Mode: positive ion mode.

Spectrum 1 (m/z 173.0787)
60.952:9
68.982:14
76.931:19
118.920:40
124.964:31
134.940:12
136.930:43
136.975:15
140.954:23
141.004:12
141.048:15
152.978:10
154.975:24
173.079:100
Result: Reads as inorganic or metal-containing ion. This scan alone may not settle the call. Retention 215 s.

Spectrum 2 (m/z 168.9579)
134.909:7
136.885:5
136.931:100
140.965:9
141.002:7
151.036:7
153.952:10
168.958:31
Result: Reads as inorganic or metal-containing ion. This scan alone may not settle the call. Retention 217 s.

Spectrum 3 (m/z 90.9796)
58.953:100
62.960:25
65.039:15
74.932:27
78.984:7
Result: Reads as inorganic or metal-containing ion. Retention 218 s.

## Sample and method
Species: Mus musculus
Mass spectrometer: 6545 Q-TOF LC/MS
Sample metadata: health: ARDS; material: bronchoalveolar lavage fluid; treatment: ARDS, engineered EVs (IL10); extract: chloroform-methanol-water (1:3:1); latitude and longitude as deposited: 40.00 N, 83.02 W
Study: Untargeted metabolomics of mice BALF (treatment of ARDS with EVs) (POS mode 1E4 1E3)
